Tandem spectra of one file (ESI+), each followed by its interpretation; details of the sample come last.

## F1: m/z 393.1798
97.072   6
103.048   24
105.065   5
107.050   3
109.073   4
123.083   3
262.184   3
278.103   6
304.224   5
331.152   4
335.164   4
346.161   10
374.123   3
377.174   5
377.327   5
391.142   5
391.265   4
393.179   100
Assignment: Small ions: 103.048 C3H7N2O2+. RT 11.1 min.

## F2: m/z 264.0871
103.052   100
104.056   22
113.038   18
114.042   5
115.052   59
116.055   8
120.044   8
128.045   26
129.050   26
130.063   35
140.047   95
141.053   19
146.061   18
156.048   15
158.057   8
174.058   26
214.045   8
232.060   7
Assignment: Main product ions: 115.052 C9H7+, 103.052 C8H7+. Ion formula probably C13H14NO5+. (p = 0.60). RT 10.9 min.

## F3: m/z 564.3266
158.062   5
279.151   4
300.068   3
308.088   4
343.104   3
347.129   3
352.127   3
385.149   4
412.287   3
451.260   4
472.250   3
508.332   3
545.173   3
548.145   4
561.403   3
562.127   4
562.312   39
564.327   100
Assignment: Tentative formulas, best first: C25H52NNaO9P+ (score 0.28, explains 68%). RT 12.7 min.

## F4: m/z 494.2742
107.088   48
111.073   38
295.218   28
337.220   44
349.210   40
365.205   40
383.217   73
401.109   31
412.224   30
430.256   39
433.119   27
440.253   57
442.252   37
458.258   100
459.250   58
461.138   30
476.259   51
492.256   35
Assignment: Precursor loses H2O to 476.259, CH2O2 + H2O to 430.256. Ion formula probably C26H40NO8+. RT 12.2 min.

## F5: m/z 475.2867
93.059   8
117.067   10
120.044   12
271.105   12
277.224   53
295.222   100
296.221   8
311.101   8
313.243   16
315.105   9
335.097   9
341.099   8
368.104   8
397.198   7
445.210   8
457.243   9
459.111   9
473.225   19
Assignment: Precursor loses C6H12O6 to 295.222. RT 12.8 min.

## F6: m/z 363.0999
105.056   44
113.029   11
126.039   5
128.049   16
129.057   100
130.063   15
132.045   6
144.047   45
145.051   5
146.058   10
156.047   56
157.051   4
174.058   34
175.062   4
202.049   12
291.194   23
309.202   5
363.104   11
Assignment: Small ions: 128.049 C9H6N+. Tentative formulas, best first: C17H19N2O5S+ (score 0.23, explains 87%). RT 12.0 min.

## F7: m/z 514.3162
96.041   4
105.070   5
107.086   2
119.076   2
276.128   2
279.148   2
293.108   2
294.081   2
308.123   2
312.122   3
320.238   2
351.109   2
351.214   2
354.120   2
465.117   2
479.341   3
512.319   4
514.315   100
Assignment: Small ions: 107.086 C8H11+, 105.070 C8H9+. RT 12.6 min.

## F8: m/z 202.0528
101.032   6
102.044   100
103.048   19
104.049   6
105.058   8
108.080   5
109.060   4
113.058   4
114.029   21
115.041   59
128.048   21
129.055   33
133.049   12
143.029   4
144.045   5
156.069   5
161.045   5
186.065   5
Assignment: Tentative formulas, best first: C8H12NO3S+ (score 0.56, explains 57%). Top candidate: [M+H]+ of C8H11NO3S. Under C8H12NO3S+: main product ions: 129.055 C6H9O3+, 108.080 C7H10N+. RT 11.5 min.

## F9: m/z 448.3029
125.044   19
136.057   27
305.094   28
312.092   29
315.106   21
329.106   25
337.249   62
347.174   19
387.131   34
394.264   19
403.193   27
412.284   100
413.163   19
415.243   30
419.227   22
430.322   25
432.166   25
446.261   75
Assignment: Precursor loses 2 H2O to 412.284. Ion formula probably C26H42NO5+. Another ion of the same compound would help confirm this. Much of the strong signal is not assigned to this ion. RT 12.6 min.

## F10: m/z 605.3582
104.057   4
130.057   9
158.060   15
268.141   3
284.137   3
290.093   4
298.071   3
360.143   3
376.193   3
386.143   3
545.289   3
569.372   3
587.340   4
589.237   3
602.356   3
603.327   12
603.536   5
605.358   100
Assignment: Unknown. RT 12.8 min.

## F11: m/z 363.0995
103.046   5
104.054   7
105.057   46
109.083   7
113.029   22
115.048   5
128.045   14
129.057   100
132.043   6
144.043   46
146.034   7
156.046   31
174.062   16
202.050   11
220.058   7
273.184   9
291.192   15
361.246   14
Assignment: Tentative formulas, best first: C17H19N2O5S+ (score 0.30, explains 76%). RT 11.2 min.

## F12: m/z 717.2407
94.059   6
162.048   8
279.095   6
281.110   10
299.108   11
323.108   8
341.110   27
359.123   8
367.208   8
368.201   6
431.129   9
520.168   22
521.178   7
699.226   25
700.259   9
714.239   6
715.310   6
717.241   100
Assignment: Precursor loses H2O to 699.226. Tentative formulas, best first: C36H37N4O12+ (score 0.15, explains 82%). RT 11.9 min.

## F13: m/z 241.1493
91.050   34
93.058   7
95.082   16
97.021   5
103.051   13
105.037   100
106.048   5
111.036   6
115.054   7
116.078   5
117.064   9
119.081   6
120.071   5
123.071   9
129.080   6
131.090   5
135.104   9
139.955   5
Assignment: Small ions: 117.064 C4H9N2O2+, 106.048 C3H8NO3+. RT 11.0 min.

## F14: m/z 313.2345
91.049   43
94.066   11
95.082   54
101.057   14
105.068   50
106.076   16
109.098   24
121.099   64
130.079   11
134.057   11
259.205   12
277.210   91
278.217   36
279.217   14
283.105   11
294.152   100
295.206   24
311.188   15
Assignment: Precursor loses 2 H2O to 277.210. Small ions: 94.066 C6H8N+. RT 12.6 min.

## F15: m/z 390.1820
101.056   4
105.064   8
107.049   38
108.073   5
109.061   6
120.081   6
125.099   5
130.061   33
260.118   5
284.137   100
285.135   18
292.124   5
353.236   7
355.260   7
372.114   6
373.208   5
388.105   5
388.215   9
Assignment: Small ions: 120.081 C8H10N+, 105.064 C3H9N2O2+. Tentative formulas, best first: C23H24N3O3+ (score 0.25, explains 60%). RT 12.2 min.

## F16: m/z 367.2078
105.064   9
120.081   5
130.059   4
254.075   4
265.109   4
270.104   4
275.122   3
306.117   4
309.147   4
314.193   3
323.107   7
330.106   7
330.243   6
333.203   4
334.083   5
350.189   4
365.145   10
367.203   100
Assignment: Small ions: 105.064 C3H9N2O2+. RT 11.5 min.

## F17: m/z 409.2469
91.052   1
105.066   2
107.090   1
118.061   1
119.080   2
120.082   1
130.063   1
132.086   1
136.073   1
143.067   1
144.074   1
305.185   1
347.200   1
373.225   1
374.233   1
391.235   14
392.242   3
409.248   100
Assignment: Precursor loses H2O to 391.235. Small ions: 144.074 C5H10N3O2+. RT 12.0 min.

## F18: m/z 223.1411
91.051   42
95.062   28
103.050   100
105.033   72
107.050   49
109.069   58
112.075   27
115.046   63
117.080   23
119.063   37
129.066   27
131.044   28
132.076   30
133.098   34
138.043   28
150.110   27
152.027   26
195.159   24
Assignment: Precursor loses C3H9NO2 to 132.076. RT 11.0 min.

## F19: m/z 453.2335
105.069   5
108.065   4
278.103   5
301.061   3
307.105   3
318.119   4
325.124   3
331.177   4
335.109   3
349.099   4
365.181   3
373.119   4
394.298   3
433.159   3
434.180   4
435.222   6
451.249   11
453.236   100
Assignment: Precursor loses H2O to 435.222. RT 11.7 min.

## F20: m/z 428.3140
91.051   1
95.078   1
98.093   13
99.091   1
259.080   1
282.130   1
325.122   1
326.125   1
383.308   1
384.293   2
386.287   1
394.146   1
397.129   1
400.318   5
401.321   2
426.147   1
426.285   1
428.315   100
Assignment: Precursor loses CO to 400.318. Small ions: 99.091 C5H11N2+. RT 11.0 min.

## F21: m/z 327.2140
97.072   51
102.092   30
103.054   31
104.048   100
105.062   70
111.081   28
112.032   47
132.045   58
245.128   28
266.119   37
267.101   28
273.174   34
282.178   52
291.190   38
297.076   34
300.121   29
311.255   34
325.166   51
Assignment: Precursor loses 2 H2O to 291.190. Small ions: 103.054 C8H7+, 102.092 C5H12NO+. RT 12.2 min.

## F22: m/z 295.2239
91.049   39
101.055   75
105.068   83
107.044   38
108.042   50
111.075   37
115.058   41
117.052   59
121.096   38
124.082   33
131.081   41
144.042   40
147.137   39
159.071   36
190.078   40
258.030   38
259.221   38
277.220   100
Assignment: Small ions: 147.137 C8H19O2+. RT 12.7 min.

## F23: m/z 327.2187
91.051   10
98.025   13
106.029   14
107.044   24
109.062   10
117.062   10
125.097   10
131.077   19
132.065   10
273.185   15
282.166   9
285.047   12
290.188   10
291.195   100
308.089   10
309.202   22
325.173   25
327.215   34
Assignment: Precursor loses 2 H2O to 291.195, 3 H2O to 273.185. Small ions: 125.097 C8H13O+, 98.025 C4H4NO2+. RT 12.8 min.

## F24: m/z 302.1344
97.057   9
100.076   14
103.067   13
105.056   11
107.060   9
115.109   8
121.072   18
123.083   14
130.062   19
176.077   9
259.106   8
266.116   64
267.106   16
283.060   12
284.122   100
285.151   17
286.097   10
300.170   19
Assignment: Precursor loses H2O to 284.122. RT 12.8 min.

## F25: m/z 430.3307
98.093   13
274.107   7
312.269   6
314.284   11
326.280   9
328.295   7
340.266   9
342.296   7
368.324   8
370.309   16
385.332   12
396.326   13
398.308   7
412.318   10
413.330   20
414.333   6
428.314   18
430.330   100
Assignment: Precursor loses H2O to 412.318, C2H4O2 to 370.309. Tentative formulas, best first: C27H44NO3+ (score 0.80, explains 85%). Under C27H44NO3+: fragments: 370.309 C25H40NO+, 314.284 C22H36N+. RT 11.1 min.

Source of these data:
Organism: Bacteria (unidentified marine isolate)
MS platform: micrOTOF-Q II
Run details: material: bacterial culture extract; extract: ethyl acetate; method: C18 reverse phase, ESI positive, micrOTOF-Q II; medium: A1 liquid medium; insecticidal activity class: C
Dataset: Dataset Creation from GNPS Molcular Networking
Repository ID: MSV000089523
